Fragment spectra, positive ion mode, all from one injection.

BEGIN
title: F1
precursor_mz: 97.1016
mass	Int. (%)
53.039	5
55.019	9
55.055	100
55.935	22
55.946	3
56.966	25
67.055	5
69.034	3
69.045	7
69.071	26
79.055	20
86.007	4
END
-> Precursor loses C2H4 to 69.071, C3H6 to 55.055. Small ions: 69.071 C5H9+, 67.055 C5H7+. Formula: undetermined. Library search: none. tR 709 s.

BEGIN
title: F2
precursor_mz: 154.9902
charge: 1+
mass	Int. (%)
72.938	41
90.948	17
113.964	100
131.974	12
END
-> Reads as inorganic or metal-containing ion. tR 719 s.

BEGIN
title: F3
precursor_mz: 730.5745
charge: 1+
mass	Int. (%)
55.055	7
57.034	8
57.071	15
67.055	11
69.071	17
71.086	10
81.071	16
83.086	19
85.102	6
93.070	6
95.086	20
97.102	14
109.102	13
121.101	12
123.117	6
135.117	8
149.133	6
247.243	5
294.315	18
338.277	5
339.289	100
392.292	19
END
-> The ion is C41H81NO7P+. tR 698 s.
Annotated peaks: 55.055: C4H7+; 57.034: C3H5O+; 57.071: C4H9+; 67.055: C5H7+; 69.071: C5H9+; 71.086: C5H11+; 81.071: C6H9+; 83.086: C6H11+; 85.102: C6H13+; 93.070: C7H9+; 95.086: C7H11+; 97.102: C7H13+; 109.102: C8H13+; 121.101: C9H13+; 123.117: C9H15+; 135.117: C10H15+; 149.133: C11H17+; 247.243: C18H31+

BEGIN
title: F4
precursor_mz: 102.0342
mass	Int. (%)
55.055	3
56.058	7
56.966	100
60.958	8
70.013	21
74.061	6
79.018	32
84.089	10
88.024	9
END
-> Formula: undetermined. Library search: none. tR 715 s.

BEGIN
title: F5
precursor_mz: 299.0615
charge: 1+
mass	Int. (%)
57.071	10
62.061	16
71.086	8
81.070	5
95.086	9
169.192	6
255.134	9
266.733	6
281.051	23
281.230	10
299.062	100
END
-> Precursor loses H2O to 281.051. Small ions: 95.086 C7H11+, 81.070 C6H9+, 71.086 C5H11+, 62.061 C2H8NO+, 57.071 C4H9+. Formula: undetermined. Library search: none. tR 719 s.

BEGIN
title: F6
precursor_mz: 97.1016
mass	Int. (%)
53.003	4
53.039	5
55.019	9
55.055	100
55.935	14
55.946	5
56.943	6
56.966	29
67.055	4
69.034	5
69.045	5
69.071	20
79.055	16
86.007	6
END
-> Best ion formula, uncertain: C7H13+. Another ion of the same compound would help confirm this. tR 719 s.
Annotated peaks: 53.039: C4H5+ loss of C3H8; 55.055: C4H7+ loss of C3H6; 67.055: C5H7+ loss of C2H6; 69.071: C5H9+ loss of C2H4

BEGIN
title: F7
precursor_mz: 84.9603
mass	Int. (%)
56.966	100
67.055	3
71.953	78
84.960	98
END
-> Reads as inorganic or metal-containing ion. tR 718 s.

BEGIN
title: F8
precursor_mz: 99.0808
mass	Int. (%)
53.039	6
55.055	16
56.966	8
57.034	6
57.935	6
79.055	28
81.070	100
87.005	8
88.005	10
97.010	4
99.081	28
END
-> C6H11O+; most likely C6H10O as [M+H]+. No structure assigned. tR 709 s.
Annotated peaks: 53.039: C4H5+ loss of C2H6O; 55.055: C4H7+ loss of C2H4O; 57.034: C3H5O+ loss of C3H6; 81.070: C6H9+ loss of H2O; 99.081: C6H11O+ (precursor)
Structure candidates for C6H10O [M+H]+, most likely first: 0.10 Cyclohexanone, O=C1CCCCC1; 0.90 something else

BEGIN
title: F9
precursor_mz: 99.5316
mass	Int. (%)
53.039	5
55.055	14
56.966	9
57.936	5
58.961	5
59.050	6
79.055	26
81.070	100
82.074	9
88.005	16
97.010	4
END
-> Formula: undetermined. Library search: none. tR 701 s.

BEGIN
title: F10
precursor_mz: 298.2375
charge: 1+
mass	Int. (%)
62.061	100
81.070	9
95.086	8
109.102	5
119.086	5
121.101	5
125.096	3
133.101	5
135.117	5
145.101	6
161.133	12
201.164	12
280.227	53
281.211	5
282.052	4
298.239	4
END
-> Tentatively the lipid NAE 15:2;O (C17H31NO3, [M+H]+). tR 699 s.
Annotated peaks: 62.061: C2H8NO+; 81.070: C6H9+; 95.086: C7H11+; 109.102: C8H13+ loss of C9H19NO3; 119.086: C9H11+ loss of C8H21NO3; 121.101: C9H13+ loss of C8H19NO3; 133.101: C10H13+ loss of C7H19NO3; 135.117: C10H15+ loss of C7H17NO3; 145.101: C11H13+ loss of C6H19NO3; 161.133: C12H17+ loss of C5H15NO3; 201.164: C15H21+ loss of C2H11NO3; 281.211: C17H29O3+ loss of NH3; 298.239: C17H32NO3+ (precursor)

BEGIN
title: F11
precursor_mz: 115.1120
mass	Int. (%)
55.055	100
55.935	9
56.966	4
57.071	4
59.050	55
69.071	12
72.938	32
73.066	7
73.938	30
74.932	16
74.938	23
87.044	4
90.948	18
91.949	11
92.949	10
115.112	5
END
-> C7H15O+; most likely C7H14O as [M+H]+. No structure assigned. tR 702 s.
Annotated peaks: 55.055: C4H7+ loss of C3H8O; 57.071: C4H9+ loss of C3H6O; 59.050: C3H7O+ loss of C4H8; 69.071: C5H9+ loss of C2H6O; 73.066: C4H9O+ loss of C3H6; 115.112: C7H15O+ (precursor)
Structure candidates for C7H14O [M+H]+, most likely first: 0.20 5-Methyl-2-hexanone, CC(=O)CCC(C)C; 0.09 Heptanal, CCCCCCC=O; 0.06 4-methyl-2-hexanone, CCC(C)CC(C)=O; 0.05 3-Heptanone, CCCCC(=O)CC; 0.03 5-Methylhexan-3-one, CCC(=O)CC(C)C; 0.57 something else

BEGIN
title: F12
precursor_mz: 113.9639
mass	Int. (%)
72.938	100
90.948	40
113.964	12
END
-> Likely iron adduct ion: FeC2H4NO+. tR 707 s.

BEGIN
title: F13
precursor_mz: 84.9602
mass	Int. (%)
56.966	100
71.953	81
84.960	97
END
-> Reads as inorganic or metal-containing ion. tR 707 s.

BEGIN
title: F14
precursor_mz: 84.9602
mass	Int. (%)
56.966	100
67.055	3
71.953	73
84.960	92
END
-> Reads as inorganic or metal-containing ion. tR 696 s.

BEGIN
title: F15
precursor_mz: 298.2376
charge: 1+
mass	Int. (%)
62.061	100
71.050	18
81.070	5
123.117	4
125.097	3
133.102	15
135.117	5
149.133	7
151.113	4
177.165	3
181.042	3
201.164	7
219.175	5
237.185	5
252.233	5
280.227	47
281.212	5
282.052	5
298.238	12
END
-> Tentatively the lipid NAE 15:2;O (C17H31NO3, [M+H]+). tR 720 s.
Annotated peaks: 62.061: C2H8NO+; 71.050: C4H7O+; 81.070: C6H9+; 123.117: C9H15+ loss of C8H17NO3; 133.102: C10H13+ loss of C7H19NO3; 135.117: C10H15+ loss of C7H17NO3; 149.133: C11H17+ loss of C6H15NO3; 151.113: C10H15O+ loss of C7H17NO2; 201.164: C15H21+ loss of C2H11NO3; 219.175: C15H23O+ loss of C2H9NO2; 237.185: C15H25O2+ loss of C2H7NO; 252.233: C16H30NO+ loss of CH2O2; 281.212: C17H29O3+ loss of NH3; 298.238: C17H32NO3+ (precursor)

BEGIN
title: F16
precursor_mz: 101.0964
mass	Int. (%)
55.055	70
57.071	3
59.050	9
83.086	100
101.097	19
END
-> C6H13O+; most likely C6H12O as [M+H]+. No structure assigned. tR 703 s.
Annotated peaks: 55.055: C4H7+ loss of C2H6O; 59.050: C3H7O+ loss of C3H6; 83.086: C6H11+ loss of H2O; 101.097: C6H13O+ (precursor)

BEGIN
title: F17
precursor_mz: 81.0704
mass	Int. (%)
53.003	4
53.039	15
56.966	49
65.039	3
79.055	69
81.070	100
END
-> Precursor loses C2H4 to 53.039. Small ions: 79.055 C6H7+. Formula: undetermined. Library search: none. tR 709 s.

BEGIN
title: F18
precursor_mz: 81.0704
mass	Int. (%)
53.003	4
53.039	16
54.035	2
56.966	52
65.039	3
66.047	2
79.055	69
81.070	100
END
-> Precursor loses C2H4 to 53.039. Small ions: 79.055 C6H7+. Formula: undetermined. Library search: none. tR 698 s.

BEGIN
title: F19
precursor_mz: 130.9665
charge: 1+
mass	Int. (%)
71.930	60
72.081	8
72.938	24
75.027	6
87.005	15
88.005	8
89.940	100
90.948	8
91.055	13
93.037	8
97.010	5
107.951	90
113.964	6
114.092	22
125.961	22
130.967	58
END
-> Reads as inorganic or metal-containing ion. tR 698 s.

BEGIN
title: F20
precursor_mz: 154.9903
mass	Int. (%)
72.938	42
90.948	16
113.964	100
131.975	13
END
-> Reads as inorganic or metal-containing ion. tR 696 s.

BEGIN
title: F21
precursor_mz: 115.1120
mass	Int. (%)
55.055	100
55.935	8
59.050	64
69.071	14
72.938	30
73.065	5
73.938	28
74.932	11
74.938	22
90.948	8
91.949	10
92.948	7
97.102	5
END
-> C7H15O+; most likely C7H14O as [M+H]+. No structure assigned. tR 691 s.
Annotated peaks: 55.055: C4H7+ loss of C3H8O; 59.050: C3H7O+ loss of C4H8; 69.071: C5H9+ loss of C2H6O; 73.065: C4H9O+ loss of C3H6; 97.102: C7H13+ loss of H2O
Structure candidates for C7H14O [M+H]+, most likely first: 0.20 5-Methyl-2-hexanone, CC(=O)CCC(C)C; 0.09 Heptanal, CCCCCCC=O; 0.06 4-methyl-2-hexanone, CCC(C)CC(C)=O; 0.05 3-Heptanone, CCCCC(=O)CC; 0.03 5-Methylhexan-3-one, CCC(=O)CC(C)C; 0.57 something else

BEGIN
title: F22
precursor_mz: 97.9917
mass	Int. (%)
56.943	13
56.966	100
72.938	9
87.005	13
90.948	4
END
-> Reads as inorganic or metal-containing ion. tR 691 s.

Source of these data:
Organism: Caenorhabditis elegans
MS platform: Q Exactive HF
Material: worm body (endo-metabolome)
Method: MS2 acquisition: top5
Genotype: glo-1 null mutant
Dataset: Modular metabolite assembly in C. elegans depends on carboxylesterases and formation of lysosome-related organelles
